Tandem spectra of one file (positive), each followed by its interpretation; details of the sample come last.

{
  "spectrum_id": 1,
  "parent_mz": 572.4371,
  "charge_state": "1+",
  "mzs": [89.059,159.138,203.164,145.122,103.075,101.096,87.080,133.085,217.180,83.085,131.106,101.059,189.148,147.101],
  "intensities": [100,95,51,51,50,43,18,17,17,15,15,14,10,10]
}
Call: C28H62NO10+; most likely C28H58O10 as [M+NH4]+. No structure assigned. Likely class: Organooxygen compounds. Estimated probability 0.80. Observed at 9.5 min. CE 35.

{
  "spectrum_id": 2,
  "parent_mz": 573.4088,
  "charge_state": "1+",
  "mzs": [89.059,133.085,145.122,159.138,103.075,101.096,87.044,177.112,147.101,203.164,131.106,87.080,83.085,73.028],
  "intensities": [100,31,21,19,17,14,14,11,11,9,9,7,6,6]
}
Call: Reads as multiply charged ion. This ion alone may not settle the call. Estimated probability 0.90. The spectrum may be mixed. Observed at 9.5 min. CE 35.

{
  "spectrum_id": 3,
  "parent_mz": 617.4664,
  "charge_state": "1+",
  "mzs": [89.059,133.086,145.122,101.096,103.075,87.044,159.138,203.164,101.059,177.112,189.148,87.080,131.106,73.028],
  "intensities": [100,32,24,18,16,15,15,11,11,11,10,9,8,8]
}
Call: C30H66NO11+; most likely C30H62O11 as [M+NH4]+. No structure assigned. Likely class: Organooxygen compounds. What was isolated is the M+1 isotope of that ion. Estimated probability 0.90. The spectrum may be mixed. Observed at 9.5 min. CE 35.

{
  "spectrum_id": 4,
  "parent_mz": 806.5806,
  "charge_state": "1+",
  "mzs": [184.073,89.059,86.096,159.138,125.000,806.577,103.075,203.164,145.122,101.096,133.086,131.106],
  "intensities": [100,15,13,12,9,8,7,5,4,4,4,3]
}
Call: Small ions: 159.138 C9H19O2+, 103.075 C5H11O2+, 89.059 C4H9O2+, 86.096 C5H12N+. Observed at 9.5 min. CE 35.

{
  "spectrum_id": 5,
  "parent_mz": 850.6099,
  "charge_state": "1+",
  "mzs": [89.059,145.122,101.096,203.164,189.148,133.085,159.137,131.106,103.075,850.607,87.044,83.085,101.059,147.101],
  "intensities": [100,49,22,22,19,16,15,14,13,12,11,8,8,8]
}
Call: Fragment formulas: 203.164 C11H23O3+, 189.148 C10H21O3+, 145.122 C8H17O2+, 133.085 C6H13O3+, 101.096 C6H13O+, 89.059 C4H9O2+. Ion formula probably C41H88NO16+. Estimated probability 0.55. Observed at 9.5 min. CE 35.
Ranked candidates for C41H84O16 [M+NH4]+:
- CCCCOCCOCCOCCOCC(C)OCC(C)OCC(C)OCC(C)OCC(C)OCC(C)OCC(C)OCCOCCOCCOCCOCCO (0.19)
- something else (0.81)

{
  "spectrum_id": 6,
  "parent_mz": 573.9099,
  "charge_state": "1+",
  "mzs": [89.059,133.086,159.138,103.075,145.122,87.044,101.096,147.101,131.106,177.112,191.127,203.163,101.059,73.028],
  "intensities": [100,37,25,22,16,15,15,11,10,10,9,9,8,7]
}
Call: Small ions: 159.138 C9H19O2+, 147.101 C7H15O3+, 145.122 C8H17O2+, 133.086 C6H13O3+, 103.075 C5H11O2+, 101.096 C6H13O+, 89.059 C4H9O2+, 87.044 C4H7O2+. Possible markers: 133.086 (polyethylene glycol unit), 89.059 (polyethylene glycol unit). The spectrum may be mixed. Observed at 9.5 min. CE 35.

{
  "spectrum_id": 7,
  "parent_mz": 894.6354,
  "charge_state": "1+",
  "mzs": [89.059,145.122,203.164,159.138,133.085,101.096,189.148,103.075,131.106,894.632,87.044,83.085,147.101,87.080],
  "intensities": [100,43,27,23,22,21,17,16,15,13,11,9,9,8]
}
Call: Main product ions: 145.122 C8H17O2+, 89.059 C4H9O2+. Ion formula probably C43H92NO17+. Estimated probability 0.57. Observed at 9.4 min. CE 35.

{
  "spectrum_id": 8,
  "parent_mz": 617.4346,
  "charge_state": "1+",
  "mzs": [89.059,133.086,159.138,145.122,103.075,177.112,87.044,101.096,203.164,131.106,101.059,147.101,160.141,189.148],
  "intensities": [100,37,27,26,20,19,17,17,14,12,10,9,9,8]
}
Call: Reads as multiply charged ion. This ion alone may not settle the call. Estimated probability 0.90. The spectrum may be mixed. Observed at 9.5 min. CE 35.

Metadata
Source: Homo sapiens
Instrument: Thermo Orbitrap Fusion Lumos Tribrid
Study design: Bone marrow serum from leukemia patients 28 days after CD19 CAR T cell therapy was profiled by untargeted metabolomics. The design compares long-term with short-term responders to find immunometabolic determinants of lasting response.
This injection: method: reversed-phase positive; clinical group: leukemia, short-term responder to CD19 CAR T therapy; treatment: CD19 CAR T cell therapy; time: day 28 after CAR T infusion; material: bone marrow serum
Project: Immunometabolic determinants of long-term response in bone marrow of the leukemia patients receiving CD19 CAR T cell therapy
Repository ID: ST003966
